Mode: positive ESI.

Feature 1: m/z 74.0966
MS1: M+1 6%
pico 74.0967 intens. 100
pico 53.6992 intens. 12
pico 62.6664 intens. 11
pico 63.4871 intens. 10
Tentative composition C4H12N+. A better scan would help confirm this. Elutes at 6.0 min. CE 35.

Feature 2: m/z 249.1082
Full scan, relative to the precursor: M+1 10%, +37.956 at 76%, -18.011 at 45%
pico 84.0448 intens. 100 = C4H6NO+
pico 120.0660 intens. 69 = C4H10NO3+
pico 74.0605 intens. 50 = C3H8NO+
pico 102.0555 intens. 42 = C4H8NO2+
pico 231.0983 intens. 31 = C9H15N2O5+ loss of H2O
pico 213.0879 intens. 25 = C9H13N2O4+ loss of 2 H2O
pico 56.0499 intens. 21 = C3H6N+
pico 148.0609 intens. 12 = C5H10NO4+
pico 140.0710 intens. 12 = C7H10NO2+
pico 130.0503 intens. 11 = C5H8NO3+
Likely gamma-glutamylthreonine, CC(O)C(NC(=O)CCC(N)C(=O)O)C(=O)O (C9H16N2O6, [M+H]+). Elutes at 6.1 min. CE 35.
Ranked candidates for C9H16N2O6 [M+H]+: gamma-glutamylthreonine, CC(O)C(NC(=O)CCC(N)C(=O)O)C(=O)O: 0.76 | none of these: 0.24

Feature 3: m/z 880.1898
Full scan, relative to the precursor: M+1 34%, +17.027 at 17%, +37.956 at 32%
pico 148.0611 intens. 100 = C5H10NO4+
pico 138.0555 intens. 94
pico 329.1355 intens. 76
pico 476.1894 intens. 76
pico 291.1196 intens. 58
pico 301.1408 intens. 26 = C13H21N2O6+
pico 144.0662 intens. 25 = C6H10NO3+
pico 186.0766 intens. 20
pico 168.0662 intens. 20 = C8H10NO3+
pico 116.0711 intens. 16 = C5H10NO2+
[M+H]+ of C28H43N5O23P2; a weak lead is UDP-N-acetylmuramoyl-alanyl-glutamate, CC(=O)NC1C(OP(=O)(O)OP(=O)(O)OCC2OC(n3ccc(=O)[nH]c3=O)C(O)C2O)OC(CO)C(O)C1OC(C)C(=O)NC(C)C(=O)NC(CCC(=O)O)C(=O)O or something close to it. Elutes at 6.1 min. CE 35.
Ranked candidates for C28H43N5O23P2 [M+H]+: UDP-N-acetylmuramoyl-alanyl-glutamate, CC(=O)NC1C(OP(=O)(O)OP(=O)(O)OCC2OC(n3ccc(=O)[nH]c3=O)C(O)C2O)OC(CO)C(O)C1OC(C)C(=O)NC(C)C(=O)NC(CCC(=O)O)C(=O)O: 0.53 | none of these: 0.47

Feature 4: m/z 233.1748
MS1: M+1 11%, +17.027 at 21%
pico 57.0339 intens. 100 = C3H5O+
pico 59.0496 intens. 35 = C3H7O+
pico 58.0654 intens. 13
pico 72.0811 intens. 9
pico 81.0699 intens. 7 = C6H9+
pico 107.8489 intens. 6
pico 59.9353 intens. 6
pico 169.9106 intens. 6
pico 86.9498 intens. 5
pico 84.0961 intens. 5
Likely formula C12H24O4 ([M+H]+, ion C12H25O4+). A better scan would help confirm this. Elutes at 6.1 min. CE 35.

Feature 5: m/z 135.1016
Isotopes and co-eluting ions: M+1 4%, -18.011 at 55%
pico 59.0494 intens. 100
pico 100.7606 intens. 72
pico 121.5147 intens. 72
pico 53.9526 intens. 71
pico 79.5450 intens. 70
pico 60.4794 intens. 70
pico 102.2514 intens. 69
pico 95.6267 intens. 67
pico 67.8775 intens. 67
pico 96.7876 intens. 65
Composition C6H15O3+; not identified further. A better scan would help confirm this. Much of the strong signal is not assigned to this ion. Elutes at 6.0 min. CE 35.

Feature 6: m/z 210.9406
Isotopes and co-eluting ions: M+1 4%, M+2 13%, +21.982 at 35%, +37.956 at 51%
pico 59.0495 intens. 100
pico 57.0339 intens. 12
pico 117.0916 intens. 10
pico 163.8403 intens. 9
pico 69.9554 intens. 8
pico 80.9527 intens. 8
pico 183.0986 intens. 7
Formula: undetermined. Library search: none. Elutes at 6.0 min. CE 35.

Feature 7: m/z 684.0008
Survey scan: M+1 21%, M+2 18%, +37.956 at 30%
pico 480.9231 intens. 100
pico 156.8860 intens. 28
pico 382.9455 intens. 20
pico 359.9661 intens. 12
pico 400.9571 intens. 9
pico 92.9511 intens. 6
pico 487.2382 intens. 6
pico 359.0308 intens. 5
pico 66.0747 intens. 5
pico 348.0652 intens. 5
Likely inorganic or metal-containing ion. Elutes at 6.1 min. CE 35.

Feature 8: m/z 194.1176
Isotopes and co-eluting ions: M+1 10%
pico 135.0446 intens. 100 = C8H7O2+ loss of C3H9N
pico 194.1183 intens. 74 = C11H16NO2+ precursor
pico 107.0497 intens. 51 = C7H7O+ loss of C4H9NO
pico 58.0655 intens. 23 = C3H8N+
pico 59.0494 intens. 12 = C3H7O+
pico 111.9849 intens. 5
pico 70.9583 intens. 4
pico 121.9619 intens. 4
pico 144.8788 intens. 3
pico 71.9486 intens. 3
Likely formula C11H16NO2 ([M]+, ion C11H16NO2+). Elutes at 6.0 min. CE 35.
Ranked candidates for C11H16NO2 [M]+: (4-carboxyphenyl)methyl-trimethylazanium, C[N+](C)(C)Cc1ccc(C(=O)O)cc1: 0.55 | (3-carboxyphenyl)methyl-trimethylazanium, C[N+](C)(C)Cc1cccc(C(=O)O)c1: 0.06 | none of these: 0.39

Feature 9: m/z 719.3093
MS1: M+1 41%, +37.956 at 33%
pico 173.0928 intens. 100 = C7H13N2O3+
pico 128.0712 intens. 69 = C6H10NO2+
pico 138.0555 intens. 59 = C7H8NO2+
pico 302.1363 intens. 46 = C12H20N3O6+
pico 719.3118 intens. 44 = C29H47N6O15+ precursor
pico 262.1407 intens. 42 = C10H20N3O5+
pico 391.1831 intens. 40
pico 239.1037 intens. 26 = C11H15N2O4+
pico 301.1413 intens. 23
pico 168.0661 intens. 19 = C8H10NO3+
Likely formula C29H46N6O15 ([M+H]+, ion C29H47N6O15+). Class: Carboxylic acids and derivatives. Elutes at 6.1 min. CE 35.
Ranked candidates: CC(=O)NC1C(O)OC(CO)C(O)C1OC(C)C(=O)NC(C)C(=O)NC(CCC(=O)NC(CCCC(N)C(=O)O)C(=O)NC(C)C(=O)O)C(=O)O as [M+H-H2O]+: 0.06 | CC(=O)NC1C2OCC(O2)C(O)C1OC(C)C(=O)NC(C)C(=O)NC(CCC(=O)NC(CCCC(N)C(=O)O)C(=O)NC(C)C(=O)O)C(=O)O as [M+H]+ (in silico): 0.06 | CC(=O)NC1C2OCC(O2)C(O)C1OC(C)C(=O)NC(C)C(=O)NC(CCC(=O)O)C(=O)NC(CCCC(N)C(=O)O)C(=O)NC(C)C(=O)O as [M+H]+: 0.03 | none of these: 0.85

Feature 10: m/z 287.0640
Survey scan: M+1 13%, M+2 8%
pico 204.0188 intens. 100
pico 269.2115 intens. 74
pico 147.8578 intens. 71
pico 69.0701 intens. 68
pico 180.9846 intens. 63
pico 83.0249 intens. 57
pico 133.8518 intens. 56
Composition C9H16KN2O6+; not identified further. This ion alone may not settle the call. Elutes at 6.1 min. CE 35.

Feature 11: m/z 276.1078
pico 59.0495 intens. 100 = C3H7O+
pico 57.0702 intens. 44 = C4H9+
pico 71.0859 intens. 43 = C5H11+
pico 138.0555 intens. 39 = C7H8NO2+
pico 85.1016 intens. 27 = C6H13+
pico 144.0660 intens. 8 = C6H10NO3+
pico 96.0446 intens. 7 = C5H6NO+
pico 126.0552 intens. 7 = C6H8NO2+
pico 60.0527 intens. 6
pico 58.0735 intens. 5
Tentative composition C11H18NO7+. The spectrum may be mixed. Elutes at 6.0 min. CE 35.
Ranked candidates: CC(O)=NC1C2OCC(O2)C(O)C1OC(C)C(=O)O as [M+H]+: 0.24 | N-Acetylmuramic Acid, CC(=O)NC1C(O)OC(CO)C(O)C1OC(C)C(=O)O as [M+H-H2O]+: 0.21 | C=CC(=O)N(C(C)=O)C1C(O)OC(CO)C(O)C1O as [M+H]+: 0.04 | none of these: 0.51

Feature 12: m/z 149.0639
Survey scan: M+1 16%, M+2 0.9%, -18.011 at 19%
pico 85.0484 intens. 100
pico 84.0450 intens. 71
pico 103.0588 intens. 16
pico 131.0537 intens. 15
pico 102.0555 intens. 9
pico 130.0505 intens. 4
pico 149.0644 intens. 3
Composition C5H10NO4+; not identified further. The selected precursor is its M+1 isotope peak. Elutes at 6.1 min. CE 35.

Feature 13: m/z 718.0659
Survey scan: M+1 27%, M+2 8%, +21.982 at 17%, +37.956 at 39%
pico 442.9669 intens. 100
pico 314.0647 intens. 19
pico 138.0553 intens. 10 = C7H8NO2+
pico 544.5090 intens. 4
pico 302.9207 intens. 4
pico 430.7644 intens. 3
pico 641.5609 intens. 3
pico 96.0980 intens. 3
pico 136.9303 intens. 3
pico 286.6978 intens. 3
Likely formula C20H31N3O19P2 ([M+K]+, ion C20H31KN3O19P2+). Elutes at 6.0 min. CE 35.
Ranked candidates for C20H31N3O19P2 [M+K]+: UDP-N-acetylmuramic acid, CC(=O)NC1C(OP(=O)(O)OP(=O)(O)OCC2OC(n3ccc(=O)[nH]c3=O)C(O)C2O)OC(CO)C(O)C1OC(C)C(=O)O: 0.22 | none of these: 0.78

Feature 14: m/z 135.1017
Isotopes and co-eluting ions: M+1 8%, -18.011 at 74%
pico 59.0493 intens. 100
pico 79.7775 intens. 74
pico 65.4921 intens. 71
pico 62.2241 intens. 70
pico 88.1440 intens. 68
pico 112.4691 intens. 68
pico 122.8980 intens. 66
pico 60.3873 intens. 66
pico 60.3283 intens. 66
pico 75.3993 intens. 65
Likely formula C6H14O3 ([M+H]+, ion C6H15O3+). Much of the strong signal is not assigned to this ion. Elutes at 5.9 min. CE 35.

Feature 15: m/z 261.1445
pico 86.0969 intens. 100 = C5H12N+
pico 59.0495 intens. 74 = C3H7O+
pico 57.0702 intens. 27 = C4H9+
pico 103.0759 intens. 24 = C5H11O2+
pico 71.0859 intens. 23 = C5H11+
pico 85.1017 intens. 18 = C6H13+
pico 148.0611 intens. 14 = C5H10NO4+
pico 112.8961 intens. 12
pico 69.0701 intens. 11 = C5H9+
pico 130.0504 intens. 5 = C5H8NO3+
Likely formula C11H20N2O5 ([M+H]+, ion C11H21N2O5+). Class: Carboxylic acids and derivatives. The spectrum may be mixed. Elutes at 5.9 min. CE 35.
Ranked candidates for C11H20N2O5 [M+H]+: Isoleucylglutamate, CCC(C)C(N)C(=O)NC(CCC(=O)O)C(=O)O: 0.15 | Leu-Glu, CC(C)CC(N)C(=O)NC(CCC(=O)O)C(=O)O: 0.14 | none of these: 0.71

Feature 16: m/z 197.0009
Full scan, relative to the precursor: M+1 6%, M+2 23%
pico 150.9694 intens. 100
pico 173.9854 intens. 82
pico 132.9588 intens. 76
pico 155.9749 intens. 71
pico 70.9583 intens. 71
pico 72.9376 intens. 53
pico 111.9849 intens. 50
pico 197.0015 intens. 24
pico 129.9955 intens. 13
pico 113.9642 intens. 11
Likely inorganic or metal-containing ion. Elutes at 6.0 min. CE 35.

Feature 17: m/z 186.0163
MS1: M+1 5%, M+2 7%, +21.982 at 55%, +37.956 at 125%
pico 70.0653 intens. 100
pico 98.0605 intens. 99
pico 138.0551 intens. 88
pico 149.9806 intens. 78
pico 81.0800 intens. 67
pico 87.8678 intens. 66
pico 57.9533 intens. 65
Composition C5H9KNO4+; not identified further. This ion alone may not settle the call. Much of the strong signal is not assigned to this ion. Elutes at 6.1 min. CE 35.

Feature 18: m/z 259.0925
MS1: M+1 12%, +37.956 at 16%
pico 84.0449 intens. 100 = C4H6NO+
pico 130.0504 intens. 29 = C5H8NO3+
pico 148.0608 intens. 14 = C5H10NO4+
pico 102.0552 intens. 13 = C4H8NO2+
pico 98.9846 intens. 11
pico 53.9932 intens. 10
[M+H-H2O]+ of C10H16N2O7; a weak lead is Glu-glu, NC(CCC(=O)O)C(=O)NC(CCC(=O)O)C(=O)O or something close to it. Elutes at 6.0 min. CE 35.
Ranked candidates: Glu-glu, NC(CCC(=O)O)C(=O)NC(CCC(=O)O)C(=O)O as [M+H-H2O]+: 0.52 | PyroGlu-Glu, O=C(O)CCC(NC(=O)C1CCC(=O)N1)C(=O)O as [M+H]+: 0.17 | .gamma.-Glutamyl-L-glutamic Acid, NC(CCC(=O)NC(CCC(=O)O)C(=O)O)C(=O)O as [M+H-H2O]+: 0.08 | none of these: 0.23

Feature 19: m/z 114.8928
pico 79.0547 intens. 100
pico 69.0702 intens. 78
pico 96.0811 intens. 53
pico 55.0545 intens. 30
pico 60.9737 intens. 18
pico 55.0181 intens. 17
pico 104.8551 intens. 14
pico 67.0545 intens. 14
Formula: undetermined. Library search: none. The spectrum may be mixed. Elutes at 5.9 min. CE 35.

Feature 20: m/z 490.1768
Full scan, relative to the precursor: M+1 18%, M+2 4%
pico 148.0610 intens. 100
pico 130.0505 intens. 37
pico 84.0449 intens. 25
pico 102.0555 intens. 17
Likely magnesium adduct ion: MgC17H30N4O11+. Elutes at 6.1 min. CE 35.

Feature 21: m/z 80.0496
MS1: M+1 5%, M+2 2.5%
pico 80.0499 intens. 100 = C5H6N+ precursor
pico 53.0389 intens. 10 = C4H5+ loss of HCN
pico 56.1689 intens. 1
pico 63.6688 intens. 1
Composition C5H6N+; not identified further. A better scan would help confirm this. Elutes at 6.0 min. CE 35.

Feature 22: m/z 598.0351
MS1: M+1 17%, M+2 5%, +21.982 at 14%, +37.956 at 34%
pico 250.0945 intens. 100 = C10H12N5O3+
pico 386.0280 intens. 86
pico 598.0381 intens. 43 = C15H23KN5O14P2+ precursor
pico 97.0288 intens. 31 = C5H5O2+
pico 312.9295 intens. 25
pico 348.9500 intens. 22
pico 216.9072 intens. 20
pico 462.9837 intens. 17
pico 250.9730 intens. 17
pico 330.9395 intens. 16 = C5H10KO10P2+
Tentative composition C15H23KN5O14P2+. Elutes at 6.0 min. CE 35.
Ranked candidates for C15H23N5O14P2 [M+K]+: Adenosine 5'-diphosphoribose, Nc1ncnc2c1ncn2C1OC(COP(=O)(O)OP(=O)(O)OCC2OC(O)C(O)C2O)C(O)C1O: 0.10 | none of these: 0.90

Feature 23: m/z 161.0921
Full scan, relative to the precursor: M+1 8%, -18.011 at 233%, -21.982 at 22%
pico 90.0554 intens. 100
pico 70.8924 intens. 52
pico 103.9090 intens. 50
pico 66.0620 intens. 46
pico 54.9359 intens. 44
Likely formula C6H12N2O3 ([M+H]+, ion C6H13N2O3+). Much of the strong signal is not assigned to this ion. Elutes at 5.9 min. CE 35.

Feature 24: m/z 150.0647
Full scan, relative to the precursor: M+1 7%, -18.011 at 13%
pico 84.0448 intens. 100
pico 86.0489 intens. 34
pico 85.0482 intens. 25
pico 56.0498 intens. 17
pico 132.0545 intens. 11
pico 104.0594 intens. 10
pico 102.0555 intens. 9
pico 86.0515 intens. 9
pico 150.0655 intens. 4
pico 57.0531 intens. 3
Losses from the precursor: H2O to 132.0545, CH2O2 + H2O to 86.0489. Formula: undetermined. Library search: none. Elutes at 6.1 min. CE 35.

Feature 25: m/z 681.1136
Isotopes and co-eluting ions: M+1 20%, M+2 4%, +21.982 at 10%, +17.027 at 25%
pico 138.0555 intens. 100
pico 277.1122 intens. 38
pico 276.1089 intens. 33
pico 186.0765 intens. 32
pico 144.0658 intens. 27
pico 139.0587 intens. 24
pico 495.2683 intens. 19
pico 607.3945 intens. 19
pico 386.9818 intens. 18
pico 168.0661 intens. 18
[M+H]+ of C20H31N3O19P2; best candidate, uncertain: UDP-N-acetylmuramic acid, CC(=O)NC1C(OP(=O)(O)OP(=O)(O)OCC2OC(n3ccc(=O)[nH]c3=O)C(O)C2O)OC(CO)C(O)C1OC(C)C(=O)O. The selected precursor is its M+1 isotope peak. Elutes at 6.0 min. CE 35.

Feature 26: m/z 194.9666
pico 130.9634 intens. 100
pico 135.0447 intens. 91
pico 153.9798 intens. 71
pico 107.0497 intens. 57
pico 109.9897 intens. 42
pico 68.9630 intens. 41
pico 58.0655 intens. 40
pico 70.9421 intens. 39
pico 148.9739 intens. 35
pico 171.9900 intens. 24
Formula: undetermined. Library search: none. The spectrum may be mixed. Elutes at 6.0 min. CE 35.

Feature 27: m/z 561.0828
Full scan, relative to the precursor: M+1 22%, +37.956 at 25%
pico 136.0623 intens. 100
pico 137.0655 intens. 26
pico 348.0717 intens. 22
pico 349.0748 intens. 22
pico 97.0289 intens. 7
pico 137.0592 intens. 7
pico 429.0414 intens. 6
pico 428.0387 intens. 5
Adenosine 5'-diphosphoribose, Nc1ncnc2c1ncn2C1OC(COP(=O)(O)OP(=O)(O)OCC(O)C(O)C(O)C=O)C(O)C1O or a close isomer (C15H23N5O14P2, [M+H]+). The selected precursor is its M+1 isotope peak. Elutes at 6.1 min. CE 35.

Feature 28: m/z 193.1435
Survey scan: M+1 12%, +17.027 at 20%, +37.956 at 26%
pico 59.0495 intens. 100 = C3H7O+
pico 60.0448 intens. 26
pico 134.0815 intens. 20
pico 57.0337 intens. 9 = C3H5O+
pico 106.0502 intens. 6
pico 154.0563 intens. 4
pico 141.9996 intens. 4
pico 122.9535 intens. 4
pico 90.8946 intens. 4
Likely formula C9H20O4 ([M+H]+, ion C9H21O4+). A better scan would help confirm this. Elutes at 6.0 min. CE 35.
Ranked candidates for C9H20O4 [M+H]+: 2-[2-(2-hydroxypropoxy)propoxy]propan-1-ol, CC(O)COC(C)COC(C)CO: 0.17 | 1-[2-(2-hydroxypropoxy)propoxy]propan-2-ol, CC(O)COCC(C)OCC(C)O: 0.09 | 3-[3-(3-hydroxypropoxy)propoxy]propan-1-ol, OCCCOCCCOCCCO: 0.06 | none of these: 0.68

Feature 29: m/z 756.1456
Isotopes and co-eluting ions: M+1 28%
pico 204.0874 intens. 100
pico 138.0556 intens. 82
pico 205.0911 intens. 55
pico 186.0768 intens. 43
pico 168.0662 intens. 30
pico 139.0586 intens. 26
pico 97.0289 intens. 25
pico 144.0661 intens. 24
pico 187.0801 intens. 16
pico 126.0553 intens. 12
Formula: undetermined. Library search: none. Elutes at 6.1 min. CE 35.

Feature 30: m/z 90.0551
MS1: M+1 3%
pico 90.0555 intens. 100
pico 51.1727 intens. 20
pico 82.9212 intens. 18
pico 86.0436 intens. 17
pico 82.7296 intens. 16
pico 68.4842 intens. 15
Tentative composition C3H8NO2+. Possibly formed in the source. Elutes at 6.0 min. CE 35.

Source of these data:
Organism: Vibrio cholerae
MS platform: Thermo Fusion Orbitrap
Sample metadata: material: bacterial cells; method: hilic pos; strain: N16961 background; factor: mutanat; sample source: Bacterial origin
Project: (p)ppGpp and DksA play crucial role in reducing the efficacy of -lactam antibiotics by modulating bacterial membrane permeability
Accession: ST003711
